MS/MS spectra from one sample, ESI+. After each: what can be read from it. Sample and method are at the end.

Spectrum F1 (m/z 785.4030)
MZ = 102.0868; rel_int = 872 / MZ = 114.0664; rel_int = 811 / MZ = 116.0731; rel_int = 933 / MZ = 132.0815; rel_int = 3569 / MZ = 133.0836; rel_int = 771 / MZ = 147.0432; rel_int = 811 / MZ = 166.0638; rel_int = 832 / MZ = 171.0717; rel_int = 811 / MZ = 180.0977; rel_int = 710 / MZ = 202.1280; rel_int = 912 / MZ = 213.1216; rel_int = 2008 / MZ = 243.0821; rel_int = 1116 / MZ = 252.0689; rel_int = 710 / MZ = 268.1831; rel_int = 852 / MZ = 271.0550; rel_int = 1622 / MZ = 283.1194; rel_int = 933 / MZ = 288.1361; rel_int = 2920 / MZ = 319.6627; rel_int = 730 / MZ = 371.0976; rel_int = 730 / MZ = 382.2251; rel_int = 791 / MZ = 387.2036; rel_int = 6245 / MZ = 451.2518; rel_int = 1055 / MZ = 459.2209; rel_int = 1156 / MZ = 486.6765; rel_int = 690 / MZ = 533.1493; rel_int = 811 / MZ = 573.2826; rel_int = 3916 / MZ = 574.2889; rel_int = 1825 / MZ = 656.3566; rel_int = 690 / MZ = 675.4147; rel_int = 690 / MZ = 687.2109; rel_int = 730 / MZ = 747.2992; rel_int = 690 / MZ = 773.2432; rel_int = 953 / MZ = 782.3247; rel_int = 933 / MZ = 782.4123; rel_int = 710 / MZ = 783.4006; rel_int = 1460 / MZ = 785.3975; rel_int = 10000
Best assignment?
Mass differences fit C5H7NO3 to 656.3566. tR 3.4 min.

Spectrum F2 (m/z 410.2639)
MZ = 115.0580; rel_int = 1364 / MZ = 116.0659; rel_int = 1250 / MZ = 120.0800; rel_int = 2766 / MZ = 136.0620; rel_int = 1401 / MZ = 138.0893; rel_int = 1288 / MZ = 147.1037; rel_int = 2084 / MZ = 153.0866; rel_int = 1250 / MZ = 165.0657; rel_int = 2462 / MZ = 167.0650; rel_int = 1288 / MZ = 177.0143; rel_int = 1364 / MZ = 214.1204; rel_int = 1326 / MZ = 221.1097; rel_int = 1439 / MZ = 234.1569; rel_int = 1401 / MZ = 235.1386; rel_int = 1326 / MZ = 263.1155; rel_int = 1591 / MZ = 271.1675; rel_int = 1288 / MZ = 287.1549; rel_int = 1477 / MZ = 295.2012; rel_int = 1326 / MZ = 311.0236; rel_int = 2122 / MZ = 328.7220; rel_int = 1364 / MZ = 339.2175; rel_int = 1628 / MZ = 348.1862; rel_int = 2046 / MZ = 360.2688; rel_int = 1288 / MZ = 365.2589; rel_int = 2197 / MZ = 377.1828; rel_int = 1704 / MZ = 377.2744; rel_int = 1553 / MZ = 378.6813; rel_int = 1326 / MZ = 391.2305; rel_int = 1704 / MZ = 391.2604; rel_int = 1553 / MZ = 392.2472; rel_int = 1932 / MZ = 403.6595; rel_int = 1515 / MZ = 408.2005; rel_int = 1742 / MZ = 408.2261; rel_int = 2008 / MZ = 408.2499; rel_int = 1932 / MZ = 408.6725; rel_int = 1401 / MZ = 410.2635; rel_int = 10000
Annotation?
Best ion formula, uncertain: C21H36N3O5+. This ion alone may not settle the call. tR 3.4 min.

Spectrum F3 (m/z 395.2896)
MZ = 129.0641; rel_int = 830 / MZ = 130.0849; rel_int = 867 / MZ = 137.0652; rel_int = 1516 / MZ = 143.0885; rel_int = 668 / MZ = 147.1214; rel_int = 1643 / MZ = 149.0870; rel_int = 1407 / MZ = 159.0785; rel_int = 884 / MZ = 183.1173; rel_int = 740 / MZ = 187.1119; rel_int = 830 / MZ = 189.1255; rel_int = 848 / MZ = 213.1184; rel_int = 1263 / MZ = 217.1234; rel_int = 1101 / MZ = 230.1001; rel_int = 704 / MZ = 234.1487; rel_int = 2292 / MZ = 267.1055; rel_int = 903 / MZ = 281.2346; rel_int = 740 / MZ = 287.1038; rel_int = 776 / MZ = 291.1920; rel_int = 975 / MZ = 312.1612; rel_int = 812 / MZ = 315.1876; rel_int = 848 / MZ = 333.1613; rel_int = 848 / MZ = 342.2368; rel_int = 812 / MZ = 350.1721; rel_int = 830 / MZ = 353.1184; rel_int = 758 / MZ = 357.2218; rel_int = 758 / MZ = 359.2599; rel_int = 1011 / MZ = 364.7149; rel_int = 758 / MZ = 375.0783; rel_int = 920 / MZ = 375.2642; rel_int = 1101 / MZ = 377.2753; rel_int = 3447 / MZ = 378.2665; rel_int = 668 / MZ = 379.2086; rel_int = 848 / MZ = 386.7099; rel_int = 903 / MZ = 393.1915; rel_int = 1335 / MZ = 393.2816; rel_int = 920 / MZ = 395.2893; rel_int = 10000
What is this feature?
Best ion formula, uncertain: C22H39N2O4+. This scan alone may not settle the call. tR 3.4 min.

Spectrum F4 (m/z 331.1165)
MZ = 145.0626; rel_int = 412 / MZ = 165.0692; rel_int = 203 / MZ = 173.0582; rel_int = 472; assignment = C11H9O2+ / MZ = 178.0754; rel_int = 585 / MZ = 179.0838; rel_int = 559; assignment = C14H11+ / MZ = 182.0693; rel_int = 486 / MZ = 197.0946; rel_int = 545; assignment = C14H13O+ / MZ = 207.0778; rel_int = 746 / MZ = 210.0647; rel_int = 932 / MZ = 221.0940; rel_int = 1237; assignment = C16H13O+ / MZ = 225.0895; rel_int = 2537; assignment = C15H13O2+ / MZ = 226.0889; rel_int = 260 / MZ = 231.0797; rel_int = 235 / MZ = 239.1040; rel_int = 381 / MZ = 249.0901; rel_int = 2203; assignment = C17H13O2+ (CH6O4 lost) / MZ = 250.0919; rel_int = 333 / MZ = 253.0841; rel_int = 540; assignment = C16H13O3+ (C2H6O3 lost) / MZ = 267.1001; rel_int = 5698; assignment = C17H15O3+ (CH2O2 + H2O lost) / MZ = 268.1035; rel_int = 836 / MZ = 271.0927; rel_int = 492 / MZ = 277.0822; rel_int = 1011 / MZ = 285.1098; rel_int = 1074; assignment = C17H17O4+ (CH2O2 lost) / MZ = 295.0945; rel_int = 10000; assignment = C18H15O4+ (2 H2O lost) / MZ = 296.0969; rel_int = 2156 / MZ = 297.1035; rel_int = 260 / MZ = 313.1028; rel_int = 2164 / MZ = 313.1783; rel_int = 232 / MZ = 314.1083; rel_int = 486
What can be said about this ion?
Ion C18H19O6+, likely [M+H]+ of C18H18O6; structure open. tR 3.4 min.
Candidates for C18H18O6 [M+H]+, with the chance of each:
  O=C(O)CCc1ccc(O)c(-c2cc(CCC(=O)O)ccc2O)c1 (0.26)
  O=C(O)CCc1ccc(Oc2cc(CCC(=O)O)ccc2O)cc1 (0.08)
  something else (0.66)

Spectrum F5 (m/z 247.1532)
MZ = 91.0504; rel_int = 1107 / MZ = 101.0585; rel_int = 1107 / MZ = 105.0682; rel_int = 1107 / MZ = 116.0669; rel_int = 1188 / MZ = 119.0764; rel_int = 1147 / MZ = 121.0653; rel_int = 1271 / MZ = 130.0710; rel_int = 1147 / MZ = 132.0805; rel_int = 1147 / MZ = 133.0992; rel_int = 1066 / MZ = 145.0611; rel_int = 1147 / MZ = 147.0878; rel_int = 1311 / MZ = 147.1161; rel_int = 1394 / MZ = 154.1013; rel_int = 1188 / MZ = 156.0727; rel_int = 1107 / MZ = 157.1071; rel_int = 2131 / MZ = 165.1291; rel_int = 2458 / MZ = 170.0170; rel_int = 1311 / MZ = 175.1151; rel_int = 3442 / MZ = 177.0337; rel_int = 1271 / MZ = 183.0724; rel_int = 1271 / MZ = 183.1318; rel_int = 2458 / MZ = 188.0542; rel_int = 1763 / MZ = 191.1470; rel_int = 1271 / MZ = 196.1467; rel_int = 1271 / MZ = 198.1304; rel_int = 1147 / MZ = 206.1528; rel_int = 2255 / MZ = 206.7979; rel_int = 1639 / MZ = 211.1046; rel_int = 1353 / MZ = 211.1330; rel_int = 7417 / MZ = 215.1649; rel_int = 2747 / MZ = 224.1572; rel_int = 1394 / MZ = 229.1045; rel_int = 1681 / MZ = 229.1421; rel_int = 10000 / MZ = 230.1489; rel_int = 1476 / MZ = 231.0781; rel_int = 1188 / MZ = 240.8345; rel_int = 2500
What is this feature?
Ion formula C12H23O5+; adduct and structure open. Some main peaks are unassigned, so the spectrum may be mixed. tR 3.4 min.

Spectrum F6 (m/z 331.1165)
MZ = 145.0637; rel_int = 415; assignment = C10H9O+ / MZ = 145.0985; rel_int = 254 / MZ = 173.0564; rel_int = 461 / MZ = 178.0748; rel_int = 346 / MZ = 179.0856; rel_int = 496 / MZ = 182.0713; rel_int = 720 / MZ = 189.0675; rel_int = 403 / MZ = 197.0974; rel_int = 571 / MZ = 203.0843; rel_int = 455; assignment = C16H11+ / MZ = 207.0797; rel_int = 882; assignment = C15H11O+ / MZ = 210.0667; rel_int = 1009; assignment = C14H10O2+• / MZ = 211.0426; rel_int = 265 / MZ = 221.0929; rel_int = 1199 / MZ = 225.0896; rel_int = 2917; assignment = C15H13O2+ / MZ = 231.0815; rel_int = 432 / MZ = 239.1043; rel_int = 565; assignment = C16H15O2+ (C2H4O4 lost) / MZ = 249.0907; rel_int = 3342; assignment = C17H13O2+ (CH6O4 lost) / MZ = 250.0944; rel_int = 432 / MZ = 252.0884; rel_int = 294 / MZ = 253.0821; rel_int = 594 / MZ = 260.0851; rel_int = 265 / MZ = 267.0994; rel_int = 7983; assignment = C17H15O3+ (CH2O2 + H2O lost) / MZ = 268.1042; rel_int = 1510 / MZ = 269.1008; rel_int = 294 / MZ = 271.0943; rel_int = 467; assignment = C16H15O4+ (C2H4O2 lost) / MZ = 277.0874; rel_int = 594 / MZ = 278.0916; rel_int = 438 / MZ = 285.1109; rel_int = 916; assignment = C17H17O4+ (CH2O2 lost) / MZ = 295.0950; rel_int = 10000; assignment = C18H15O4+ (2 H2O lost) / MZ = 296.0984; rel_int = 2727 / MZ = 297.1784; rel_int = 346 / MZ = 311.1095; rel_int = 311 / MZ = 313.1066; rel_int = 1279; assignment = C18H17O5+ (H2O lost) / MZ = 313.1696; rel_int = 271 / MZ = 314.1072; rel_int = 340 / MZ = 329.1725; rel_int = 259
Identity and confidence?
Ion C18H19O6+, likely [M+H]+ of C18H18O6; structure open. tR 3.4 min.
Candidates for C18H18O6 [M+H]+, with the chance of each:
  O=C(O)CCc1ccc(O)c(-c2cc(CCC(=O)O)ccc2O)c1 (0.26)
  O=C(O)CCc1ccc(Oc2cc(CCC(=O)O)ccc2O)cc1 (0.08)
  something else (0.66)

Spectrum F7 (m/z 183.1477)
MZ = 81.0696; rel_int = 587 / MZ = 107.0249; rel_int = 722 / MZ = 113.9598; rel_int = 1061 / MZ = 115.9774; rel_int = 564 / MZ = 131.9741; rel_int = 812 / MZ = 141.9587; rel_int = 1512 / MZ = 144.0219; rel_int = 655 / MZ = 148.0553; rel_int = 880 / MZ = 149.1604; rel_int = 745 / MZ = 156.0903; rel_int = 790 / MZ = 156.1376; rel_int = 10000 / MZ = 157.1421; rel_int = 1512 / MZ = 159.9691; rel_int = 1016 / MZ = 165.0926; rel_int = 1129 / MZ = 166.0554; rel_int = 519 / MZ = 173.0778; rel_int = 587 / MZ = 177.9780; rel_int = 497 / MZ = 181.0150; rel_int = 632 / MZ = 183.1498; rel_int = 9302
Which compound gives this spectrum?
Fragments with one fitting formula: 156.1376 C9H18NO+, 81.0696 C6H9+. tR 3.5 min.

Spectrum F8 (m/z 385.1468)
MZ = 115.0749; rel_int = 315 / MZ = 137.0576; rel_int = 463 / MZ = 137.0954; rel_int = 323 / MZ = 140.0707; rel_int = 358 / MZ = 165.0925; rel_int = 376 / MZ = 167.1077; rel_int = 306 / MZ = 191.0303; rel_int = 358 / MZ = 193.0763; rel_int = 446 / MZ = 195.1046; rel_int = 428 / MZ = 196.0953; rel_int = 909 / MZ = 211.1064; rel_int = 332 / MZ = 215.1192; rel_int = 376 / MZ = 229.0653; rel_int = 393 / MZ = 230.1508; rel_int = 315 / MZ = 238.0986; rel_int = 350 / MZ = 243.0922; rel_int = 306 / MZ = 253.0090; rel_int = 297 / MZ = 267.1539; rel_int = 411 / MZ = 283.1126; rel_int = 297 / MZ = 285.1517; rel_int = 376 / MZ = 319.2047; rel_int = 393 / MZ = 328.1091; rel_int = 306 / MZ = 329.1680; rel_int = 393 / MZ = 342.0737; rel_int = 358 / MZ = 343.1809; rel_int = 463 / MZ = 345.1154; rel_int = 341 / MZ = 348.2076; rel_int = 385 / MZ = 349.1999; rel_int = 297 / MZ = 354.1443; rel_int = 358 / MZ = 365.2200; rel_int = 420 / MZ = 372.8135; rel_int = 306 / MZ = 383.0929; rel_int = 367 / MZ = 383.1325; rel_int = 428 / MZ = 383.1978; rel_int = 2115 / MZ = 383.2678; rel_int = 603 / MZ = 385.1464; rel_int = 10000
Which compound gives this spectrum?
Best ion formula, uncertain: C16H26NaO9+. This ion alone may not settle the call. tR 3.5 min.

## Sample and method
Organism or sample type: Mus musculus
MS platform: maXis
Preparation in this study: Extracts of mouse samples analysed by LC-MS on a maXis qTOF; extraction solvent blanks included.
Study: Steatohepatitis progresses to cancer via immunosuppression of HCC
Tags: HCC, NAFLD, NASH
